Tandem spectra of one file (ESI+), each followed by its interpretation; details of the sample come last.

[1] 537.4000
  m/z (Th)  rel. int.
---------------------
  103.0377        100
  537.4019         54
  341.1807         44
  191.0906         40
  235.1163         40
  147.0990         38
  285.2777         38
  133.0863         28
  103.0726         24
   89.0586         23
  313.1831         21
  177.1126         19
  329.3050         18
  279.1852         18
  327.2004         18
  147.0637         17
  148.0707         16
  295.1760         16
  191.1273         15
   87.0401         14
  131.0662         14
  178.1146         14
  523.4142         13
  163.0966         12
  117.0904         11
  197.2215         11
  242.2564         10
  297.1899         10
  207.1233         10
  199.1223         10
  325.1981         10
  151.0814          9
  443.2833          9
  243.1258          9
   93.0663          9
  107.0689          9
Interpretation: Tentative composition C28H57O9+. Retention time: 7.4 min.
Ranked candidates for C28H56O9 [M+H]+: 0.08 CCCCCCCCCCCCC(C)OCCOCCOCCOCCOCCOCCOCC(=O)O; 0.05 CCCCCCCCCCOCCOCCOCCOCCOCCOCCOCC(=O)OC(C)(C)C; 0.04 CCCCCCCCCCCCCCOCCOCCOCCOCCOCCOCCOCC(=O)O; 0.83 other
Assigned peaks: 537.4019 C28H57O9+ precursor; 341.1807 C14H29O9+ loss of C14H28; 329.3050 C20H41O3+; 327.2004 C14H31O8+; 313.1831 C13H29O8+; 297.1899 C13H29O7+; 285.2777 C18H37O2+; 235.1163 C10H19O6+; 191.1273 C9H19O4+; 191.0906 C8H15O5+; 163.0966 C7H15O4+; 147.0637 C6H11O4+; 133.0863 C6H13O3+; 117.0904 C6H13O2+; 107.0689 C4H11O3+; 103.0377 C4H7O3+; 89.0586 C4H9O2+

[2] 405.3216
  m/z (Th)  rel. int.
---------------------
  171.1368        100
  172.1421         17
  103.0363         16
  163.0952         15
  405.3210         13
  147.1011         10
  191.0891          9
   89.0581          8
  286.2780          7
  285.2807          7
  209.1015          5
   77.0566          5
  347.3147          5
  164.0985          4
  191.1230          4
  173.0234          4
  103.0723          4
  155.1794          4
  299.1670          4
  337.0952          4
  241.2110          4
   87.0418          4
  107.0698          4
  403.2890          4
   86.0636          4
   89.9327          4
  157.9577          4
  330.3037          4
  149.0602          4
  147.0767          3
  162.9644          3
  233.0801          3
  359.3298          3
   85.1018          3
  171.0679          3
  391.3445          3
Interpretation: Tentative composition C22H45O6+. Retention time: 7.4 min.
Ranked candidates for C22H44O6 [M+H]+: 0.06 hexyl 4-[2-[2-(2-hexoxyethoxy)ethoxy]ethoxy]butanoate, CCCCCCOCCOCCOCCOCCCC(=O)OCCCCCC; 0.06 2-[2-[2-(2-hexoxyethoxy)ethoxy]ethoxy]ethyl octanoate, CCCCCCCC(=O)OCCOCCOCCOCCOCCCCCC; 0.06 CCCCCCOCCOCCOCCOCCOC(=O)C(CC)CCCC; 0.03 CCCCCCCC(CCCCCC)OCCOCCOCCOCC(=O)O; 0.79 other
Assigned peaks: 405.3210 C22H45O6+ precursor; 347.3147 C20H43O4+ loss of C2H2O2; 209.1015 C8H17O6+ loss of C14H28; 171.1368 C10H19O2+; 163.0952 C7H15O4+; 147.1011 C7H15O3+

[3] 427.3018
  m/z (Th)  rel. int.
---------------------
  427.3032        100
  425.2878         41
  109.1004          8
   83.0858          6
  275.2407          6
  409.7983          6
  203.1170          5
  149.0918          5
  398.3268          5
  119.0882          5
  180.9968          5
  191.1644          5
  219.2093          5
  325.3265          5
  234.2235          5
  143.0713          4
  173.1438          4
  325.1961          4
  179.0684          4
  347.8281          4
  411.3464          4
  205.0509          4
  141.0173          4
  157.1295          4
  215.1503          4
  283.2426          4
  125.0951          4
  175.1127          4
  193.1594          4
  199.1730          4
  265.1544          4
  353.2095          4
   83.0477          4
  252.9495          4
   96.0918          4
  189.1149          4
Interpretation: By mass alone: 109.1004 C8H13+, 83.0858 C6H11+. No formula scored well. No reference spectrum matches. Retention time: 7.5 min.

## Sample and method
Sample origin: Homo sapiens
Instrument: maXis
Study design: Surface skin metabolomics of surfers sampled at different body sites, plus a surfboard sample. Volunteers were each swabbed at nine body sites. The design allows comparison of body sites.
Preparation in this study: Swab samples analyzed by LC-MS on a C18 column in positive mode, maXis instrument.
Material: skin swab, navel
Method: C18 column, positive mode, maXis
Dataset: Surferbiome London
Tags: surferbiome, american gut
